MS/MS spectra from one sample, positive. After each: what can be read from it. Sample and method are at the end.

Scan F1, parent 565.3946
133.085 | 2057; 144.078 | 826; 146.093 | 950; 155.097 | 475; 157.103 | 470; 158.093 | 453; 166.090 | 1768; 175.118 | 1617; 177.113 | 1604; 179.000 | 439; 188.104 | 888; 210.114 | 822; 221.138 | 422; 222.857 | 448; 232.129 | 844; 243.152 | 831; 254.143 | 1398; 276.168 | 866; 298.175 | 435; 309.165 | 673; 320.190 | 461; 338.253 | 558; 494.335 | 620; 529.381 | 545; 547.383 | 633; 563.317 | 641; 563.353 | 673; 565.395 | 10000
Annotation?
[M+H]+ of C30H52N4O6; probably Arg-CA, CC(CCC(=O)NC(CCCNC(=N)N)C(=O)O)C1CCC2C3C(O)CC4CC(O)CCC4(C)C3CC(O)C12C or a near isomer. Likely class: Steroids and steroid derivatives. This scan alone may not settle the call. Elutes at 270 s.
Assigned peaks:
565.395 = C30H53N4O6+ (precursor)
547.383 = C30H51N4O5+ loss of H2O
338.253 = C16H36NO6+
309.165 = C24H21+
298.175 = C14H24N3O4+
232.129 = C9H18N3O4+
210.114 = C14H14N2+•
188.104 = C7H14N3O3+
146.093 = C5H12N3O2+
Structure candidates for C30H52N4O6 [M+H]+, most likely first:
Arg-CA, CC(CCC(=O)NC(CCCNC(=N)N)C(=O)O)C1CCC2C3C(O)CC4CC(O)CCC4(C)C3CC(O)C12C, p=0.23
not listed, p=0.77

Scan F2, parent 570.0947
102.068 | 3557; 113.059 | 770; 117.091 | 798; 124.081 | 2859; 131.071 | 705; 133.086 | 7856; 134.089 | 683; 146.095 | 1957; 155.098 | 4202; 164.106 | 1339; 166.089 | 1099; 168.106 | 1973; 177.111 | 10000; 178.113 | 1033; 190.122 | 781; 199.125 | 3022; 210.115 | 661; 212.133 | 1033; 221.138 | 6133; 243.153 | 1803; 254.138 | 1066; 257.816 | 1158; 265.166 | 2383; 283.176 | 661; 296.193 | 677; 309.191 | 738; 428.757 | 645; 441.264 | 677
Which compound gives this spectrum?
By mass alone: 133.086 C6H13O3+, 131.071 C6H11O3+. Elutes at 272 s.

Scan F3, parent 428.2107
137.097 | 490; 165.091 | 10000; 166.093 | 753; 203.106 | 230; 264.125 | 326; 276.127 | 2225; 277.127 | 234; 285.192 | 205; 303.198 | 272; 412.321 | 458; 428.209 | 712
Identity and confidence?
Likely formula C21H33NO6S ([M+H]+, ion C21H34NO6S+). Elutes at 273 s.
Assigned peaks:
428.209 = C21H34NO6S+ (precursor)
276.127 = C12H22NO4S+
165.091 = C10H13O2+
137.097 = C9H13O+
Structure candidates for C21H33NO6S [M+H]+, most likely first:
Cc1c(C)c2c(c(C)c1O)CCC(C)(CCCC(C)C(=O)NCCS(=O)(=O)O)O2 (in silico), p=0.23
not listed, p=0.77

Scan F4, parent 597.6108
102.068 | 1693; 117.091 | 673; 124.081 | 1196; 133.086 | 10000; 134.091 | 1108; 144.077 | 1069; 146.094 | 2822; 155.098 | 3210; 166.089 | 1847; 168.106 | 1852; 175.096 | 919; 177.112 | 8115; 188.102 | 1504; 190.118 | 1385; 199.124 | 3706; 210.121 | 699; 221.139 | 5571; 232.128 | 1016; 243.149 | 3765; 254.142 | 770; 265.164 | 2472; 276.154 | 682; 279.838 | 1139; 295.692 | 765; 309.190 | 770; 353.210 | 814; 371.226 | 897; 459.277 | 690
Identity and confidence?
By mass alone: 117.091 C6H13O2+. Elutes at 273 s.

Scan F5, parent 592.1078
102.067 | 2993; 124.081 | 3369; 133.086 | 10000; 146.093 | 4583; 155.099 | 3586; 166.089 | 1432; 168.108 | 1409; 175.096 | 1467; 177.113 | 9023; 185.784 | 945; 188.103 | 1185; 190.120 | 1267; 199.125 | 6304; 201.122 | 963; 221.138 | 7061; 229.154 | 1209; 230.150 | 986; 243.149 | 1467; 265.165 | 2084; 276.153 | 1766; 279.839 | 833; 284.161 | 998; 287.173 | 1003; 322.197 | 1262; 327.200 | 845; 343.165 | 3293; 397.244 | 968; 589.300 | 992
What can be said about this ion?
No annotation. Elutes at 273 s.

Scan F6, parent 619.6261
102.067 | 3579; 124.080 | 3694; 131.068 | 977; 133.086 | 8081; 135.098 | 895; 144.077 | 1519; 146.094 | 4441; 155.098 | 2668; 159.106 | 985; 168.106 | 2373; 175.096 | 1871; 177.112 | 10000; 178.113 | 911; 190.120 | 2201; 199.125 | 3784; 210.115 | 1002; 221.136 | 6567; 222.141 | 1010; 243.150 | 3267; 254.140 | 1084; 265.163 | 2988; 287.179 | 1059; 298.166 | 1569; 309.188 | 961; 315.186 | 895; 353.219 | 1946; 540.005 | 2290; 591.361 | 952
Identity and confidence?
By mass alone: 133.086 C6H13O3+. Elutes at 275 s.

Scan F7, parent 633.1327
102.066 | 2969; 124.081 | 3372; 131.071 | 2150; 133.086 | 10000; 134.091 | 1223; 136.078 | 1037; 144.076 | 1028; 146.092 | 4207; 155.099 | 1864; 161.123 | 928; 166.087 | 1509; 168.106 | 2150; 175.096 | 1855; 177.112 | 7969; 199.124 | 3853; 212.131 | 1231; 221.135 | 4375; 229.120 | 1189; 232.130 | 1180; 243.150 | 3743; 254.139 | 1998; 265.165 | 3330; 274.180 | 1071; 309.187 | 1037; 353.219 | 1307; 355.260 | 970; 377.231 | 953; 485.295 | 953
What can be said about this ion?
By mass alone: 146.092 C5H12N3O2+, 131.071 C6H11O3+. Elutes at 276 s.

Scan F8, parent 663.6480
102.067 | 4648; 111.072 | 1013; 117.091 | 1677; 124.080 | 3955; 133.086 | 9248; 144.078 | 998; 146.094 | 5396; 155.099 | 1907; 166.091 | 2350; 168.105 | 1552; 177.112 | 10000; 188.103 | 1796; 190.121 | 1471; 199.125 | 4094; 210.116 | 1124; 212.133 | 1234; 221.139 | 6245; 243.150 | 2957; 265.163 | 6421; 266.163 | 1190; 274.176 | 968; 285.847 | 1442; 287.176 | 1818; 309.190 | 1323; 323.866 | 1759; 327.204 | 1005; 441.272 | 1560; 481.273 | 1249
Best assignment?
By mass alone: 133.086 C6H13O3+. Elutes at 276 s.

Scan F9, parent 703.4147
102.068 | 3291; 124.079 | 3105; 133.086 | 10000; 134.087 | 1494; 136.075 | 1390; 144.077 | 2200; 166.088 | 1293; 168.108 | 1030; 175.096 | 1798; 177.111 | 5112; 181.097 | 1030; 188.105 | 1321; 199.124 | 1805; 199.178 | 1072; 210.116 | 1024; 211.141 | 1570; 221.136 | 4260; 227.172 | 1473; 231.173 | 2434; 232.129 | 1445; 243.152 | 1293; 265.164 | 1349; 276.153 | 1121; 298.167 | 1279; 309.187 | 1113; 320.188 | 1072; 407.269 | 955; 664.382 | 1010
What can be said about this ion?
By mass alone: 133.086 C6H13O3+. Elutes at 277 s.

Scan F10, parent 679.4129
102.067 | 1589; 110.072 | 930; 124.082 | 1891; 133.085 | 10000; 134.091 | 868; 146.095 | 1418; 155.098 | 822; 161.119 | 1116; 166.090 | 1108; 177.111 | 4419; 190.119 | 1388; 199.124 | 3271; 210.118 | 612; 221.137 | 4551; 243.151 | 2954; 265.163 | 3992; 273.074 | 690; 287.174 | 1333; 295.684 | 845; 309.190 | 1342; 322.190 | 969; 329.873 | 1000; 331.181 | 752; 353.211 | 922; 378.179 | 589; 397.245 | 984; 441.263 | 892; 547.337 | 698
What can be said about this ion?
[M+H]+ of C30H62O16; best candidate, uncertain: HO-PEG15-OH, OCCOCCOCCOCCOCCOCCOCCOCCOCCOCCOCCOCCOCCOCCOCCO. Likely class: Organooxygen compounds. Elutes at 278 s.
Assigned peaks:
397.245 = C18H37O9+
353.211 = C23H29O3+
309.190 = C14H29O7+
273.074 = C15H13O5+
265.163 = C12H25O6+
221.137 = C10H21O5+
177.111 = C8H17O4+
133.085 = C6H13O3+
Structure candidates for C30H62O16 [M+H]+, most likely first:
HO-PEG15-OH, OCCOCCOCCOCCOCCOCCOCCOCCOCCOCCOCCOCCOCCOCCOCCO, p=0.57
not listed, p=0.43

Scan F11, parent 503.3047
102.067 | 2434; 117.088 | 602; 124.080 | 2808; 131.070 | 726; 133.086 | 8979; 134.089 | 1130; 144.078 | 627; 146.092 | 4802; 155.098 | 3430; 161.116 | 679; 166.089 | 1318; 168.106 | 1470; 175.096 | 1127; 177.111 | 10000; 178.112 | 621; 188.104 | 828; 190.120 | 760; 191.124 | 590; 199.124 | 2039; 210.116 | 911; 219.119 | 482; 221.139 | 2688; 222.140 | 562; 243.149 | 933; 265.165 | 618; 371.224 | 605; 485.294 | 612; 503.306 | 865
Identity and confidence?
[M+H]+ of C22H46O12, probably undecaethylene glycol, OCCOCCOCCOCCOCCOCCOCCOCCOCCOCCOCCO. Elutes at 289 s.
Assigned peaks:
503.306 = C22H47O12+ (precursor)
485.294 = C22H45O11+ loss of H2O
265.165 = C12H25O6+
221.139 = C10H21O5+
177.111 = C8H17O4+
175.096 = C8H15O4+
161.116 = C8H17O3+
133.086 = C6H13O3+
131.070 = C6H11O3+
Structure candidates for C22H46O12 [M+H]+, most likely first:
undecaethylene glycol, OCCOCCOCCOCCOCCOCCOCCOCCOCCOCCOCCO, p=0.78
not listed, p=0.22

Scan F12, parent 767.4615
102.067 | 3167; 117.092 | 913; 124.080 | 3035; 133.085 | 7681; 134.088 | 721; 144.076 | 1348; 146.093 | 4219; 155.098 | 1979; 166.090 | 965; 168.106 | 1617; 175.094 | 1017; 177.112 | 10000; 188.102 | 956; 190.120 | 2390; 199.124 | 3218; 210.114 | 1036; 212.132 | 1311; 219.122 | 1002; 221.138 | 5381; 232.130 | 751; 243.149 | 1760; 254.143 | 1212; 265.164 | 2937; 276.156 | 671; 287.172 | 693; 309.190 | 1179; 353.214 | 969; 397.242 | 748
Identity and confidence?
[M+H]+ of C34H70O18; best candidate, uncertain: HO-PEG17-OH, OCCOCCOCCOCCOCCOCCOCCOCCOCCOCCOCCOCCOCCOCCOCCOCCOCCO. Likely class: Organooxygen compounds. Elutes at 289 s.
Assigned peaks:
397.242 = C18H37O9+
309.190 = C14H29O7+
265.164 = C12H25O6+
221.138 = C10H21O5+
219.122 = C10H19O5+
177.112 = C8H17O4+
133.085 = C6H13O3+
117.092 = C6H13O2+
Structure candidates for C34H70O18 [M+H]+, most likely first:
HO-PEG17-OH, OCCOCCOCCOCCOCCOCCOCCOCCOCCOCCOCCOCCOCCOCCOCCOCCOCCO, p=0.68
not listed, p=0.32

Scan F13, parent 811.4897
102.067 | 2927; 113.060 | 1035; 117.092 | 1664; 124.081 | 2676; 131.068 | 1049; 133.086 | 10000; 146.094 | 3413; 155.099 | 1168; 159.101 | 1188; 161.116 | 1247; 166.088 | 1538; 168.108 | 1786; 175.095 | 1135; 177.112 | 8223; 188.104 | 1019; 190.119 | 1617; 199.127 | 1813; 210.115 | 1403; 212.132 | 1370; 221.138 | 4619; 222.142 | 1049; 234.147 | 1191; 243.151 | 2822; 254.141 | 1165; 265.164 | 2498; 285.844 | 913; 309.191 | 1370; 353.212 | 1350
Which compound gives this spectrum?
Likely formula C36H74O19 ([M+H]+, ion C36H75O19+). Elutes at 291 s.
Assigned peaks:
353.212 = C23H29O3+
309.191 = C14H29O7+
265.164 = C12H25O6+
221.138 = C10H21O5+
177.112 = C8H17O4+
161.116 = C8H17O3+
159.101 = C8H15O3+
133.086 = C6H13O3+
113.060 = C6H9O2+
Structure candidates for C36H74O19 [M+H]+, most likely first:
OCCOCCOCCOCCOCCOCCOCCOCCOCCOCCOCCOCCOCCOCCOCCOCCOCCOCCO, p=0.47
not listed, p=0.53

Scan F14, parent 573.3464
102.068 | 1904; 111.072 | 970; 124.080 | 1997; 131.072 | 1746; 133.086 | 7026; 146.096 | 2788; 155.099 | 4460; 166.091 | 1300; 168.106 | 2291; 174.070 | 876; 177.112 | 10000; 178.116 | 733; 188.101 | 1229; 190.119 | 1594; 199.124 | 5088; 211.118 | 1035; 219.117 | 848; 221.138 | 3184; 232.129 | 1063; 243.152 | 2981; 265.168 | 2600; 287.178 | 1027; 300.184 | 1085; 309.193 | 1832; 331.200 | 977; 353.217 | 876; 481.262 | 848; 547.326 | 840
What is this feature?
Best ion formula, uncertain: C26H53O13+. This ion alone may not settle the call. Elutes at 295 s.

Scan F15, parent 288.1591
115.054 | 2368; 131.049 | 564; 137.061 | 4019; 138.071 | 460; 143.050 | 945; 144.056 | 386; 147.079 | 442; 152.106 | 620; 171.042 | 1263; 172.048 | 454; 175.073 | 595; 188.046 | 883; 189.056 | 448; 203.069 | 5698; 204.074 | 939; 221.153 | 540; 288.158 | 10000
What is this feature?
[M+H]+ of C17H21NO3; best candidate, uncertain: Feruperin, COc1cc(C=CC=CC(=O)N2CCCCC2)ccc1O. Likely class: Phenols. Elutes at 296 s.
Assigned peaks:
288.158 = C17H22NO3+ (precursor)
221.153 = C14H21O2+ loss of C3HNO
203.069 = C12H11O3+ loss of C5H11N
189.056 = C11H9O3+ loss of C6H13N
188.046 = C11H8O3+•
152.106 = C9H14NO+
143.050 = C10H7O+
137.061 = C8H9O2+
131.049 = C9H7O+
115.054 = C9H7+
Structure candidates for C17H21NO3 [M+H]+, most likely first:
Feruperin, COc1cc(C=CC=CC(=O)N2CCCCC2)ccc1O, p=0.66
COc1ccc(C=CC=CC(=O)N2CCCCC2)cc1O (in silico), p=0.03
not listed, p=0.31

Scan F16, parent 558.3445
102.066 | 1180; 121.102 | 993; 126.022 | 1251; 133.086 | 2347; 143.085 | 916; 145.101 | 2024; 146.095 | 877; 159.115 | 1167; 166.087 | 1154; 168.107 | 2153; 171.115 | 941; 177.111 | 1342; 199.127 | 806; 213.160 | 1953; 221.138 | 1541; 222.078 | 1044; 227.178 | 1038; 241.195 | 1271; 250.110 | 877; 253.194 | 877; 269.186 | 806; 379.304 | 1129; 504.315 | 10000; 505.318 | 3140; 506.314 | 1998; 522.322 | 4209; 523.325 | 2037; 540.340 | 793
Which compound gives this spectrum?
Tentatively CC(CCCC(C)C1CCC2C3C(O)CC4CC(O)CCC4(C)C3CC(O)C12C)C(=O)NCCS(=O)(=O)O or a related isomer (C29H51NO7S, [M+H]+). Likely class: Steroids and steroid derivatives. Elutes at 299 s.
Assigned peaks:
522.322 = C29H48NO5S+ loss of 2 H2O
506.314 = C25H48NO7S+ loss of C4H4
504.315 = C29H46NO4S+ loss of 3 H2O
253.194 = C19H25+
250.110 = C10H20NO4S+
241.195 = C18H25+
227.178 = C17H23+
222.078 = C8H16NO4S+
166.087 = C9H12NO2+
145.101 = C11H13+
143.085 = C11H11+
126.022 = C2H8NO3S+
121.102 = C9H13+
Structure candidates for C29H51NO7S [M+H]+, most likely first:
CC(CCCC(C)C1CCC2C3C(O)CC4CC(O)CCC4(C)C3CC(O)C12C)C(=O)NCCS(=O)(=O)O, p=0.41
CC(CCCC(C)C1CCC2C3C(O)CC4CC(O)CC(O)C4(C)C3CCC12C)C(=O)NCCS(=O)(=O)O, p=0.06
not listed, p=0.53

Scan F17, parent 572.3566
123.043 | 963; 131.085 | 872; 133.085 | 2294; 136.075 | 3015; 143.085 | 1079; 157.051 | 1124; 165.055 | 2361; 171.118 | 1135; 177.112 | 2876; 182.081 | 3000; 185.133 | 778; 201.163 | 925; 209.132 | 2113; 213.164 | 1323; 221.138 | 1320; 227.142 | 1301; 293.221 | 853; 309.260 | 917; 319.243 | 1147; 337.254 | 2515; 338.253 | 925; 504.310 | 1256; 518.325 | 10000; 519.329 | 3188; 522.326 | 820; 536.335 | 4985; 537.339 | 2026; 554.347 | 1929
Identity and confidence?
[M+H]+ of C33H49NO7; probably Tyr-CA, CC(CCC(=O)NC(Cc1ccc(O)cc1)C(=O)O)C1CCC2C3C(O)CC4CC(O)CCC4(C)C3CC(O)C12C or a near isomer. Likely class: Steroids and steroid derivatives. Elutes at 301 s.
Assigned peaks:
554.347 = C33H48NO6+ loss of H2O
536.335 = C33H46NO5+ loss of 2 H2O
518.325 = C33H44NO4+ loss of 3 H2O
504.310 = C32H42NO4+ loss of CH8O3
338.253 = C16H36NO6+
337.254 = C24H33O+
319.243 = C24H31+
227.142 = C16H19O+
213.164 = C16H21+
209.132 = C16H17+
201.163 = C15H21+
185.133 = C14H17+
182.081 = C9H12NO3+
171.118 = C13H15+
165.055 = C9H9O3+
157.051 = C10H7NO+•
143.085 = C11H11+
136.075 = C8H10NO+
131.085 = C10H11+
Structure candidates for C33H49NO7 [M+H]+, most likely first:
Tyr-CA, CC(CCC(=O)NC(Cc1ccc(O)cc1)C(=O)O)C1CCC2C3C(O)CC4CC(O)CCC4(C)C3CC(O)C12C, p=0.19
not listed, p=0.81

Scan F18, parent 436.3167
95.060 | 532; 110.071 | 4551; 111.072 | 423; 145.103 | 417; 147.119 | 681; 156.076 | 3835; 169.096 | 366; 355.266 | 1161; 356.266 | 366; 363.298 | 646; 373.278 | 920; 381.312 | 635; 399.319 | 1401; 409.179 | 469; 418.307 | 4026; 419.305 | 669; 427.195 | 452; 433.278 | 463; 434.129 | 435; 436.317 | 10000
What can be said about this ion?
Mass differences fit H2O to 418.307. Ranked ion formulas (unconfirmed): C24H42N3O4+ (score 0.84, explains 49%). If right, neutral C24H41N3O4, [M+H]+. If C24H42N3O4+: fragment formulas: 418.307 C24H40N3O3+, 381.312 C22H41N2O3+, 363.298 C22H39N2O2+, 156.076 C6H10N3O2+, 110.071 C5H8N3+, 95.060 C5H7N2+. Elutes at 310 s.

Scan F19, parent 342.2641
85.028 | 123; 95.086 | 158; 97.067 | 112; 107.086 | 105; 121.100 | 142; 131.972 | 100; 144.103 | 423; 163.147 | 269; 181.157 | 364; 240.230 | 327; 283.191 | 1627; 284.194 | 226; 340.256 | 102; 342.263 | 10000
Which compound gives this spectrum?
The ion is C19H36NO4+. This scan alone may not settle the call. Elutes at 315 s.
Assigned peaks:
283.191 = C16H27O4+ loss of C3H9N
121.100 = C9H13+
107.086 = C8H11+
95.086 = C7H11+
85.028 = C4H5O2+

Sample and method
Sample origin: Homo sapiens
Acquired on: maXis
Study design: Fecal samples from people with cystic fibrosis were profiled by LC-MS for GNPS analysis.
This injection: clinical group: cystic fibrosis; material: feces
Study: CF Fecal study
MassIVE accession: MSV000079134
